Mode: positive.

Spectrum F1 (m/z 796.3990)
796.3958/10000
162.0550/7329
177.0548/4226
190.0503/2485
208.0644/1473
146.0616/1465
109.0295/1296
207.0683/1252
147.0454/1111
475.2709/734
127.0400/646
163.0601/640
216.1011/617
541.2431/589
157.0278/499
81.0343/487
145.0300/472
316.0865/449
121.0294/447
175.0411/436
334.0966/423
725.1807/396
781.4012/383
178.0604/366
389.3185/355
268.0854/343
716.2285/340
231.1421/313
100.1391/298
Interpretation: Fragments with one fitting formula: 127.0400 C6H7O3+, 81.0343 C5H5O+. Retention time: 159 s.

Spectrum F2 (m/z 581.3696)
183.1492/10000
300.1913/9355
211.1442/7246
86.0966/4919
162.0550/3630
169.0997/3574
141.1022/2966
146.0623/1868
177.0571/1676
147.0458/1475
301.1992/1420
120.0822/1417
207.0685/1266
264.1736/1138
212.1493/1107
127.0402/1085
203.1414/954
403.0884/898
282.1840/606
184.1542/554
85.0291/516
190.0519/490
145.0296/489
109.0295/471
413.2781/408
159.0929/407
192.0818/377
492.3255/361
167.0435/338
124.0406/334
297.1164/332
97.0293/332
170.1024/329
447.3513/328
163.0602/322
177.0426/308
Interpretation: Fragments with one fitting formula: 86.0966 C5H12N+, 85.0291 C4H5O2+. Retention time: 162 s.

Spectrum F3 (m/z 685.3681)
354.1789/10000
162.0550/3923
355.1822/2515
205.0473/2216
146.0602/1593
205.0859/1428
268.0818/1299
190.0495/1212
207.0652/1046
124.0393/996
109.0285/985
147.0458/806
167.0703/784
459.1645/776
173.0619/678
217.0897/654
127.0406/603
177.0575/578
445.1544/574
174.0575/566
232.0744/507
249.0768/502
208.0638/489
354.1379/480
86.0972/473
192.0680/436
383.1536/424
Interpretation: Tentatively COC(=O)C(Cc1c[nH]c2ccccc12)NC(=O)C(N)CC(C)C or a related isomer (C18H25N3O3, [2M+Na]+). Class: Carboxylic acids and derivatives. Another ion of the same compound would help confirm this. Retention time: 180 s.
Annotated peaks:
354.1379: C12H21N5NaO6+
205.0859: C12H13O3+
190.0495: C10H8NO3+
167.0703: C9H11O3+
162.0550: C9H8NO2+
146.0602: C9H8NO+
124.0393: C6H6NO2+
109.0285: C6H5O2+
86.0972: C5H12N+

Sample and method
Organism: Zea mays with Bacillus subtilis
MS platform: Q-Exactive
Study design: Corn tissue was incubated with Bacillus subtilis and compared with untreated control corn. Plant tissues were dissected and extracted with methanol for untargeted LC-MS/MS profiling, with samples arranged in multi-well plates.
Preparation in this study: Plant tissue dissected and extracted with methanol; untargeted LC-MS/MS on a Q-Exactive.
Treatment: Bacillus subtilis inoculation
Extract: methanol
Material: corn plant tissue
Project: Corn-Bacillus Interaction V
Repository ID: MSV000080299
